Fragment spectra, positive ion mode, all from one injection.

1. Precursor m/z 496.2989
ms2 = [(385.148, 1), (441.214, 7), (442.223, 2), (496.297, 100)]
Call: Best ion formula, uncertain: C28H44NNaO3P+. This ion alone may not settle the call. Observed at 4.3 min.

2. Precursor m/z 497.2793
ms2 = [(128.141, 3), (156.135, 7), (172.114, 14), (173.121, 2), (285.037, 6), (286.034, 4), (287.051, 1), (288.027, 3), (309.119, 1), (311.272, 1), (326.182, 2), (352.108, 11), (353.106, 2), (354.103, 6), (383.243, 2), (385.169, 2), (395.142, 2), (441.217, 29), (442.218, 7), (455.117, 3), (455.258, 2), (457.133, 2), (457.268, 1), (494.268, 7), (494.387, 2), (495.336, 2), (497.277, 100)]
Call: Composition C28H43NaO4P+; not identified further. This ion alone may not settle the call. Observed at 4.4 min.

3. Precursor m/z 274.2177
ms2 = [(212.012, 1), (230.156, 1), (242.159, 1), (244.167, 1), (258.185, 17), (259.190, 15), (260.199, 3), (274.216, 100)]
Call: Ion C18H28NO+, likely [M+H]+ of C18H27NO; structure open. A better scan would help confirm this. Confidence 0.78. Observed at 4.1 min.
Assigned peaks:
- 230.156 = C15H20NO+
- 258.185 = C17H24NO+
- 260.199 = C17H26NO+
- 274.216 = precursor
Candidates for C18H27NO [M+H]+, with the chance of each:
- 0.22 5,7-ditert-butyl-2-propan-2-yl-1,3-benzoxazole, CC(C)c1nc2cc(C(C)(C)C)cc(C(C)(C)C)c2o1
- 0.10 CC(C)(C)c1cc(C2=NCCC2)cc(C(C)(C)C)c1O (in silico)
- 0.03 4,7-ditert-butyl-5-propan-2-ylfuro[2,3-c]pyridine, CC(C)c1nc(C(C)(C)C)c2occc2c1C(C)(C)C
- 0.65 other

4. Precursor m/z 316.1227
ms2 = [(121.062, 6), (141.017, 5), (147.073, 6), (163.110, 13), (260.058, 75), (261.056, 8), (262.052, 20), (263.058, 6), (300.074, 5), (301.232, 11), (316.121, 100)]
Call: [M+H]+ of C17H18ClN3O, probably Bumetrizole, Cc1cc(-n2nc3ccc(Cl)cc3n2)c(O)c(C(C)(C)C)c1. Confidence 0.82. Observed at 4.8 min.
Assigned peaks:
- 260.058 = C13H11ClN3O+
- 316.121 = precursor
Candidates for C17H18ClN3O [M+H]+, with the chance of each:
- 0.82 Bumetrizole, Cc1cc(-n2nc3ccc(Cl)cc3n2)c(O)c(C(C)(C)C)c1
- 0.18 other

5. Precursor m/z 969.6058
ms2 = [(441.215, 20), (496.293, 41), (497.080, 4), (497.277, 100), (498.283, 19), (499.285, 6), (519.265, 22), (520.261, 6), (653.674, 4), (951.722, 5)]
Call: Best ion formula, uncertain: C56H88N2NaO6P2+. This ion alone may not settle the call. Confidence 0.62. Observed at 4.4 min.

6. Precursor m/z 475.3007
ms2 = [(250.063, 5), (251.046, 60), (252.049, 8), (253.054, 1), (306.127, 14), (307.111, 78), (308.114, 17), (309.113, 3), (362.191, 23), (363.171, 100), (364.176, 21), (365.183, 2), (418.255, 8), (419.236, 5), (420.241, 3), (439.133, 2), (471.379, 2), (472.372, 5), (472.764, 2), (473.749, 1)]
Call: Tentatively bis(2,4-ditert-butylphenyl) hydrogen phosphate, CC(C)(C)c1ccc(OP(=O)(O)Oc2ccc(C(C)(C)C)cc2C(C)(C)C)c(C(C)(C)C)c1 (C28H43O4P, [M+H]+). Confidence 0.70. Observed at 4.4 min.
Assigned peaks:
- 251.046 = C12H12O4P+
- 307.111 = C16H20O4P+
- 363.171 = C20H28O4P+
- 419.236 = C24H36O4P+
Candidates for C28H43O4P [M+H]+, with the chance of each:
- 0.70 bis(2,4-ditert-butylphenyl) hydrogen phosphate, CC(C)(C)c1ccc(OP(=O)(O)Oc2ccc(C(C)(C)C)cc2C(C)(C)C)c(C(C)(C)C)c1
- 0.30 other

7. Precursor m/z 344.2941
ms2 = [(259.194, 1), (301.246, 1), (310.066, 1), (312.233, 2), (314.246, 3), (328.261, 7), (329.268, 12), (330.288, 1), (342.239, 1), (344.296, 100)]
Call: Best ion formula, uncertain: C23H38NO+. Confidence 0.64. Observed at 5.3 min.
Assigned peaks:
- 314.246 = C21H32NO+
- 328.261 = C22H34NO+
- 344.296 = precursor

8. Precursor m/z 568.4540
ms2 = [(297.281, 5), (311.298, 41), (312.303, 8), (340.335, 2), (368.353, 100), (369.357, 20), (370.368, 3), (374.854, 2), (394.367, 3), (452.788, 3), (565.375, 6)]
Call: Ion C33H62NO6+, likely [M+H]+ of C33H61NO6; structure open. Confidence 0.83. Observed at 3.7 min.
Assigned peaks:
- 297.281 = C19H37O2+
- 311.298 = C20H39O2+
- 368.353 = C23H46NO2+
Candidates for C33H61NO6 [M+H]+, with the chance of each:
- 0.21 CCCCCCCCCCCCCCCCCC(=O)OCCN1C(C)(C)CC(OC(=O)CCC(=O)O)CC1(C)C (in silico)
- 0.79 other

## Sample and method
Organism listed for the study: Multiple
MS platform: micrOTOF-Q II
Preparation in this study: Ethyl acetate extracts of isolate cultures; LC-MS on micrOTOF-Q II.
Sample: strain: isolate 202; extract: ethyl acetate
Tags: Soil, Roots, Root Exudate, Phosphate
Accession: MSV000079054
